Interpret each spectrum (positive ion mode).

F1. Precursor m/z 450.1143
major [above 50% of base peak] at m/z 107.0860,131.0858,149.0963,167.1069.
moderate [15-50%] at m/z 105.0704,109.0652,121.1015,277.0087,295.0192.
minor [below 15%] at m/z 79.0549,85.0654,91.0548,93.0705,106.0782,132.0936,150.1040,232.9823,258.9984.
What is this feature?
Low-mass fragments fit 131.0858 C10H11+, 121.1015 C9H13+, 109.0652 C7H9O+, 107.0860 C8H11+, 105.0704 C8H9+, 93.0705 C7H9+, 91.0548 C7H7+, 85.0654 C5H9O+, 79.0549 C6H7+. Ranked ion formulas (unconfirmed): C15H26NNaO11P+, score 0.22. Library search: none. Observed at 6.5 min.

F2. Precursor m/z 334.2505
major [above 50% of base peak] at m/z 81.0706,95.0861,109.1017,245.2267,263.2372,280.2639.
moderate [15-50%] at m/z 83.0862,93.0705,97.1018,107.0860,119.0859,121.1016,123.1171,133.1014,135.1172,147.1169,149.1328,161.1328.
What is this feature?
Low-mass fragments fit 161.1328 C12H17+, 149.1328 C11H17+, 147.1169 C11H15+, 135.1172 C10H15+, 133.1014 C10H13+, 123.1171 C9H15+, 121.1016 C9H13+, 119.0859 C9H11+, 109.1017 C8H13+, 107.0860 C8H11+, 97.1018 C7H13+, 95.0861 C7H11+, 93.0705 C7H9+, 83.0862 C6H11+, 81.0706 C6H9+. Ranked ion formulas (unconfirmed): C19H32N3O2+, score 0.10. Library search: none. Observed at 6.3 min.

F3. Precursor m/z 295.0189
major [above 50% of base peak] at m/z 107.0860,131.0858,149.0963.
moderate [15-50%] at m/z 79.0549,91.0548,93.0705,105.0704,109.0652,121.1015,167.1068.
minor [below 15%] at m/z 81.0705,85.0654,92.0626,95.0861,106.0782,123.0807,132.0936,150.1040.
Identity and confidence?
Low-mass fragments fit 93.0705 C7H9+, 91.0548 C7H7+, 85.0654 C5H9O+, 81.0705 C6H9+, 79.0549 C6H7+. No formula scored well. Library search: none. Observed at 6.5 min.

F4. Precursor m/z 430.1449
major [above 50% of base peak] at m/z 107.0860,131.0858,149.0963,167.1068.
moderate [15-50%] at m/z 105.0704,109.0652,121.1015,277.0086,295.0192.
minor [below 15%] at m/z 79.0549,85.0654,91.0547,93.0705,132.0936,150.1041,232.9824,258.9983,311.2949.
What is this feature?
Low-mass fragments fit 131.0858 C10H11+, 121.1015 C9H13+, 109.0652 C7H9O+, 107.0860 C8H11+, 105.0704 C8H9+, 91.0547 C7H7+, 79.0549 C6H7+. No formula scored well. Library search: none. Observed at 6.0 min.

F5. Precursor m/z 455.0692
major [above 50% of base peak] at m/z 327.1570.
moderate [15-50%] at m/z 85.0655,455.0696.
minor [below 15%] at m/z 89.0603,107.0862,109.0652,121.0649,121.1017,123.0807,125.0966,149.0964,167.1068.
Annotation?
Low-mass fragments fit 109.0652 C7H9O+, 107.0862 C8H11+, 85.0655 C5H9O+. No formula scored well. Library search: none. Observed at 6.5 min.

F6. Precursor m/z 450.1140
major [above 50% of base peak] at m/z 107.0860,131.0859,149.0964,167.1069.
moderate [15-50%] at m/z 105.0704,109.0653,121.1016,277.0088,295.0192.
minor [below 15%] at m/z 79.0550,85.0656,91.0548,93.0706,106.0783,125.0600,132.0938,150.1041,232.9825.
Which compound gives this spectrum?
Low-mass fragments fit 131.0859 C10H11+, 125.0600 C7H9O2+, 121.1016 C9H13+, 109.0653 C7H9O+, 107.0860 C8H11+, 105.0704 C8H9+, 91.0548 C7H7+, 79.0550 C6H7+. Ranked ion formulas (unconfirmed): C15H26NNaO11P+, score 0.20. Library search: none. Observed at 6.1 min.

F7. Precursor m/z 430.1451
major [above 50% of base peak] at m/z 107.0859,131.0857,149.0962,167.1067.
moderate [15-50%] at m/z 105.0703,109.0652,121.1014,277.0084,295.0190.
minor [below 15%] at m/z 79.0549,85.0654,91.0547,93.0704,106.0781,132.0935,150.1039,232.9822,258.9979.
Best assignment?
Low-mass fragments fit 131.0857 C10H11+, 121.1014 C9H13+, 109.0652 C7H9O+, 107.0859 C8H11+, 105.0703 C8H9+, 93.0704 C7H9+, 91.0547 C7H7+, 79.0549 C6H7+. Ranked ion formulas (unconfirmed): C17H24N3O10+, score 0.14. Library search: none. Observed at 6.6 min.

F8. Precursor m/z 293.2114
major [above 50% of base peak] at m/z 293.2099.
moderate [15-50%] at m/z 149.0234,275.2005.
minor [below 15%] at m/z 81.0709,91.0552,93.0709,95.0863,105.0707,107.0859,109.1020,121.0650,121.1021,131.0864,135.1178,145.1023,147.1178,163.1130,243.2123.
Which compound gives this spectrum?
Low-mass fragments fit 163.1130 C11H15O+, 147.1178 C11H15+, 145.1023 C11H13+, 135.1178 C10H15+, 131.0864 C10H11+, 121.1021 C9H13+, 109.1020 C8H13+, 107.0859 C8H11+, 105.0707 C8H9+, 95.0863 C7H11+, 93.0709 C7H9+, 91.0552 C7H7+. No formula scored well. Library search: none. Observed at 6.2 min.

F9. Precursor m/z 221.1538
major [above 50% of base peak] at m/z 165.0549,165.0912 [C10H13O2+].
moderate [15-50%] at m/z 119.0862 [C9H11+],137.0597 [C8H9O2+],137.0963 [C9H13O+],151.0753 [C9H11O2+],203.1071,221.1513.
minor [below 15%] at m/z 81.0707 [C6H9+],91.0548 [C7H7+],99.0083,105.0703 [C8H9+],133.1013 [C10H13+],147.0804 [C10H11O+],161.0969 [C11H13O+],175.1124 [C12H15O+],175.1483 [C13H19+],193.1228 [C12H17O2+].
Which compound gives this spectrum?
Composition C14H21O2+; not identified further. This ion alone may not settle the call. Observed at 6.0 min.

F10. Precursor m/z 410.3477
major [above 50% of base peak] at m/z 89.0604.
moderate [15-50%] at m/z 85.1019 [C6H13+],229.2166.
minor [below 15%] at m/z 83.0863 [C6H11+],87.0448 [C4H7O2+],131.1069 [C7H15O2+],133.0863,147.1020,177.1125,287.2581,393.3218 [C21H45O6+].
Identity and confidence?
Tentatively 2-[2-[2-[2-(2-undecoxyethoxy)ethoxy]ethoxy]ethoxy]ethanol, CCCCCCCCCCCOCCOCCOCCOCCOCCO or a related isomer (C21H44O6, [M+NH4]+). Likely class: Organooxygen compounds. Observed at 6.5 min.

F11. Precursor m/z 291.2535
major [above 50% of base peak] at m/z 89.0604.
moderate [15-50%] at m/z 85.1019 [C6H13+],133.0862,151.0967 [C6H15O4+].
minor [below 15%] at m/z 83.0862,107.0707 [C4H11O3+],175.0578,189.0736,203.0891,217.1050.
What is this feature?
Tentatively 2-[2-(2-decoxyethoxy)ethoxy]ethanol, CCCCCCCCCCOCCOCCOCCO or a related isomer (C16H34O4, [M+H]+). Likely class: Organooxygen compounds. Observed at 6.1 min.
Possible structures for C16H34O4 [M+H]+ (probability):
- 2-[2-(2-decoxyethoxy)ethoxy]ethanol, CCCCCCCCCCOCCOCCOCCO 55%
- 2-[2-[2-(8-methylnonoxy)ethoxy]ethoxy]ethanol, CC(C)CCCCCCCOCCOCCOCCO 7%
- 2-[2-[2-(3-methylnonoxy)ethoxy]ethoxy]ethanol, CCCCCCC(C)CCOCCOCCOCCO 3%
- 2-[2-[2-(7-methylnonoxy)ethoxy]ethoxy]ethanol, CCC(C)CCCCCCOCCOCCOCCO 3%
- not listed 32%

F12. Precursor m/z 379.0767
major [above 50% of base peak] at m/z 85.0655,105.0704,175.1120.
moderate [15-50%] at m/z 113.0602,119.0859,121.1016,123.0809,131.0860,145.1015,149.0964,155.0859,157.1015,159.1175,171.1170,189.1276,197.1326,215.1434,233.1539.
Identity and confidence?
Low-mass fragments fit 171.1170 C13H15+, 159.1175 C12H15+, 157.1015 C12H13+, 155.0859 C12H11+, 145.1015 C11H13+, 131.0860 C10H11+, 123.0809 C8H11O+, 121.1016 C9H13+, 119.0859 C9H11+, 113.0602 C6H9O2+, 105.0704 C8H9+, 85.0655 C5H9O+. Ranked ion formulas (unconfirmed): C16H20BrN4O2+, score 0.49. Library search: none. Observed at 5.9 min.

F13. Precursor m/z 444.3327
major [above 50% of base peak] at m/z 89.0604,121.0652 [C8H9O+],315.1805 [C16H27O6+].
moderate [15-50%] at m/z 133.0862,165.0913 [C10H13O2+],209.1175 [C12H17O3+],233.1904 [C16H25O+],277.2166,427.3061 [C24H43O6+].
minor [below 15%] at m/z 93.0705 [C7H9+],147.0807 [C10H11O+],177.1129,227.1279 [C12H19O4+],271.1533.
What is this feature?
Likely CC(C)(C)CC(C)(C)c1ccc(OCCOCCOCCOCCOCCO)cc1 (C24H42O6, [M+NH4]+). Likely class: Benzene and substituted derivatives. Observed at 6.3 min.
Possible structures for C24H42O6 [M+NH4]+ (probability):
- CC(C)(C)CC(C)(C)c1ccc(OCCOCCOCCOCCOCCO)cc1 77%
- not listed 23%

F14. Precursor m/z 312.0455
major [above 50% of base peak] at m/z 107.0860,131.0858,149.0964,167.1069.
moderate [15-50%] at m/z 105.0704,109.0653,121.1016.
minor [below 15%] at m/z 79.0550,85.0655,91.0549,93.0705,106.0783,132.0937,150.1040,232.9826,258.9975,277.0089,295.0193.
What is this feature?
Neutral losses: NH3 to 295.0193, H2O + NH3 to 277.0089. Ranked ion formulas (unconfirmed): C13H15NO4PS+, score 0.77. If right, neutral C13H14NO4PS, [M+H]+. Under C13H15NO4PS+: assigned ions: 295.0193 C13H12O4PS+, 277.0089 C13H10O3PS+, 149.0964 C10H13O+, 131.0858 C10H11+, 121.1016 C9H13+, 109.0653 C7H9O+, 107.0860 C8H11+, 105.0704 C8H9+, 93.0705 C7H9+, 91.0549 C7H7+, 85.0655 C5H9O+, 79.0550 C6H7+. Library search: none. Observed at 6.6 min.

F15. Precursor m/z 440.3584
major [above 50% of base peak] at m/z 89.0604 [C4H9O2+],133.0860 [C6H13O3+].
moderate [15-50%] at m/z 85.1019 [C6H13+],423.3326 [C22H47O7+].
minor [below 15%] at m/z 79.0090,81.0707 [C6H9+],93.0706 [C7H9+],107.0862 [C8H11+],119.0857 [C9H11+],123.0803 [C8H11O+],133.1016 [C10H13+],149.0961 [C10H13O+],151.1121 [C10H15O+],177.1124 [C8H17O4+],229.2169 [C14H29O2+],283.1760 [C12H27O7+],301.8095.
What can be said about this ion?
Tentatively CCCCCCCCCCOCCOCCOCCOCCOCCOCCO or a related isomer (C22H46O7, [M+NH4]+). Likely class: Organooxygen compounds. Observed at 6.1 min.
Possible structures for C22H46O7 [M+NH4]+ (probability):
- CCCCCCCCCCOCCOCCOCCOCCOCCOCCO 45%
- CC(C)CCCCCCCOCCOCCOCCOCCOCCOCCO 6%
- not listed 49%

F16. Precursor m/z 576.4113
major [above 50% of base peak] at m/z 89.0603 [C4H9O2+],133.0862 [C6H13O3+].
moderate [15-50%] at m/z 87.0447 [C4H7O2+],121.0655 [C8H9O+],147.0808 [C10H11O+],165.0912 [C10H13O2+],177.1125 [C8H17O4+],233.1907 [C16H25O+],277.2174 [C18H29O2+],559.3867 [C30H55O9+].
minor [below 15%] at m/z 107.0859 [C8H11+],131.0705 [C6H11O3+],149.0963 [C10H13O+],167.1068 [C10H15O2+],191.1080 [C12H15O2+],209.1181 [C12H17O3+],321.2417,447.2589 [C22H39O9+].
Which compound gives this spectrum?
Tentatively Anapoe-X-114, CC(C)(C)CC(C)(C)c1ccc(OCCOCCOCCOCCOCCOCCOCCOCCO)cc1 (C30H54O9, [M+NH4]+). Observed at 6.2 min.
Possible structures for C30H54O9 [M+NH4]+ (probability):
- Anapoe-X-114, CC(C)(C)CC(C)(C)c1ccc(OCCOCCOCCOCCOCCOCCOCCOCCO)cc1 52%
- CCCCCCCCc1ccc(OCCOCCOCCOCCOCCOCCOCCOCCO)cc1 11%
- not listed 37%

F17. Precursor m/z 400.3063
major [above 50% of base peak] at m/z 121.0651 [C8H9O+],271.1542 [C14H23O5+].
moderate [15-50%] at m/z 89.0603,133.0862,165.0913 [C10H13O2+].
minor [below 15%] at m/z 93.0704 [C7H9+],147.0806 [C10H11O+],177.1125,183.1015,209.1174 [C12H17O3+],233.1901,277.2168,383.2795 [C22H39O5+].
What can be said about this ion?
Likely Triton X-45(n=4), CC(C)(C)CC(C)(C)c1ccc(OCCOCCOCCOCCO)cc1 (C22H38O5, [M+NH4]+). Likely class: Benzene and substituted derivatives. Observed at 6.3 min.
Possible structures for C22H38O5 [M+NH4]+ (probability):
- Triton X-45(n=4), CC(C)(C)CC(C)(C)c1ccc(OCCOCCOCCOCCO)cc1 79%
- not listed 21%

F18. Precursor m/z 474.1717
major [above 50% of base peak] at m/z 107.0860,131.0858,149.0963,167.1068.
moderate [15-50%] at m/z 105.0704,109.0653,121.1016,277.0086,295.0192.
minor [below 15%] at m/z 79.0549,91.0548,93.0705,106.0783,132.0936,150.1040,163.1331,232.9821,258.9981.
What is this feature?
Low-mass fragments fit 163.1331 C8H19O3+, 131.0858 C10H11+, 121.1016 C9H13+, 109.0653 C7H9O+, 107.0860 C8H11+, 105.0704 C8H9+, 93.0705 C7H9+, 91.0548 C7H7+, 79.0549 C6H7+. Ranked ion formulas (unconfirmed): C19H28N3O11+, score 0.11. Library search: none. Observed at 6.4 min.

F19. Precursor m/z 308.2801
major [above 50% of base peak] at m/z 89.0603,151.0967 [C6H15O4+].
moderate [15-50%] at m/z 85.1018 [C6H13+],133.0861.
minor [below 15%] at m/z 107.0708 [C4H11O3+].
Best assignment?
Tentatively 2-[2-(2-decoxyethoxy)ethoxy]ethanol, CCCCCCCCCCOCCOCCOCCO or a related isomer (C16H34O4, [M+NH4]+). Likely class: Organooxygen compounds. Observed at 6.1 min.
Possible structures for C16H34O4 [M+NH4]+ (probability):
- 2-[2-(2-decoxyethoxy)ethoxy]ethanol, CCCCCCCCCCOCCOCCOCCO 56%
- 2-[2-[2-(8-methylnonoxy)ethoxy]ethoxy]ethanol, CC(C)CCCCCCCOCCOCCOCCO 11%
- not listed 33%

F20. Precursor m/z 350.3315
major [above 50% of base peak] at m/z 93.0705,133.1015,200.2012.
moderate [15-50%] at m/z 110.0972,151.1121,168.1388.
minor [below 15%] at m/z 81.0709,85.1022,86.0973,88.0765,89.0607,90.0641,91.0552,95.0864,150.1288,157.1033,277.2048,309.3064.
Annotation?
Low-mass fragments fit 150.1288 C10H16N+, 133.1015 C10H13+, 110.0972 C7H12N+, 95.0864 C7H11+, 93.0705 C7H9+, 91.0552 C7H7+, 89.0607 C4H9O2+, 86.0973 C5H12N+, 85.1022 C6H13+. No formula scored well. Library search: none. Observed at 6.7 min.

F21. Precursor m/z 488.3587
major [above 50% of base peak] at m/z 89.0604,121.0652 [C8H9O+],133.0862,165.0913 [C10H13O2+],359.2069 [C18H31O7+].
moderate [15-50%] at m/z 147.0806 [C10H11O+],177.1126,209.1176 [C12H17O3+],233.1904 [C16H25O+],277.2165,471.3320 [C26H47O7+].
minor [below 15%] at m/z 87.0447 [C4H7O2+],93.0704 [C7H9+],149.0960 [C10H13O+],167.1070 [C10H15O2+],271.1541 [C14H23O5+],315.1804 [C16H27O6+],321.2429.
Best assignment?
Likely CC(C)(C)CC(C)(C)c1ccc(OCCOCCOCCOCCOCCOCCO)cc1 (C26H46O7, [M+NH4]+). Likely class: Benzene and substituted derivatives. Observed at 6.3 min.
Possible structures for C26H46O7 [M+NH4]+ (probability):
- CC(C)(C)CC(C)(C)c1ccc(OCCOCCOCCOCCOCCOCCO)cc1 78%
- not listed 22%

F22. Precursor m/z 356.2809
major [above 50% of base peak] at m/z 121.0651 [C8H9O+],165.0913 [C10H13O2+],227.1280 [C12H19O4+].
moderate [15-50%] at m/z 89.0603,133.0862,320.2563.
minor [below 15%] at m/z 93.0705 [C7H9+],95.0497,139.0755 [C8H11O2+],147.0808 [C10H11O+],167.1066,209.1175.
Which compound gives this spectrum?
Tentatively CC(C)(C)CC(C)(C)c1ccc(OCCOCCOCCO)cc1 (C20H34O4, [M+NH4]+). Observed at 6.3 min.
Possible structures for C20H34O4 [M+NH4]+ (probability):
- CC(C)(C)CC(C)(C)c1ccc(OCCOCCOCCO)cc1 62%
- CCCCCC(C)(C)c1ccc(OCCOCCOCCO)cc1 6%
- not listed 32%

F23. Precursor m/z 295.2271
major [above 50% of base peak] at m/z 277.2164 [C18H29O2+].
moderate [15-50%] at m/z 79.0549 [C6H7+],81.0342 [C5H5O+],81.0706 [C6H9+],91.0548 [C7H7+],93.0705 [C7H9+],95.0497 [C6H7O+],95.0861 [C7H11+],105.0703 [C8H9+],107.0860 [C8H11+],121.1015 [C9H13+],133.1014 [C10H13+],147.1169 [C11H15+],151.1119 [C10H15O+],161.1326 [C12H17+].
minor [below 15%] at m/z 109.1016 [C8H13+],135.1170 [C10H15+],149.1327 [C11H17+].
What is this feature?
Tentatively the lipid FA 18:3;O (C18H30O3, [M+H]+). Observed at 6.6 min.

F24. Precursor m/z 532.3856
major [above 50% of base peak] at m/z 89.0603,133.0862,277.2166 [C18H29O2+].
moderate [15-50%] at m/z 121.0652 [C8H9O+],147.0806 [C10H11O+],165.0912 [C10H13O2+],177.1124,233.1902 [C16H25O+],403.2332 [C20H35O8+],515.3592 [C28H51O8+].
minor [below 15%] at m/z 87.0447 [C4H7O2+],93.0711 [C7H9+],135.0816,149.0975 [C10H13O+],209.1173 [C12H17O3+],315.1836,321.2430,532.3781.
Best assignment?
Likely CC(C)(C)CC(C)(C)c1ccc(OCCOCCOCCOCCOCCOCCOCCO)cc1 (C28H50O8, [M+NH4]+). Likely class: Benzene and substituted derivatives. Observed at 6.2 min.
Possible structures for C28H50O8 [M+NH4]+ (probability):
- CC(C)(C)CC(C)(C)c1ccc(OCCOCCOCCOCCOCCOCCOCCO)cc1 74%
- not listed 26%

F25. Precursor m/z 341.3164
major [above 50% of base peak] at m/z 279.2322,296.2589 [C18H34NO2+].
moderate [15-50%] at m/z 81.0706 [C6H9+],95.0862 [C7H11+],121.1016 [C9H13+],123.1174 [C9H15+],141.1276 [C9H17O+],183.1383 [C11H19O2+],261.2213.
minor [below 15%] at m/z 93.0705 [C7H9+],107.0861 [C8H11+],109.1017 [C8H13+],135.1170 [C10H15+],139.1121 [C9H15O+],153.1274 [C10H17O+],233.2274 [C17H29+],243.2112,251.2369.
Annotation?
Tentative composition C20H41N2O2+. This scan alone may not settle the call. Observed at 6.1 min.

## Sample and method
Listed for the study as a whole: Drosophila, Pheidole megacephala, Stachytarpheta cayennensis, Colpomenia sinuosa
Acquired on: Q Exactive
Sample: latitude and longitude as deposited: 21.64 N, 158.07 W; material: seawater dissolved organic matter; method: C18 reverse phase, positive mode, Q Exactive; extract: methanol (100%)
Project: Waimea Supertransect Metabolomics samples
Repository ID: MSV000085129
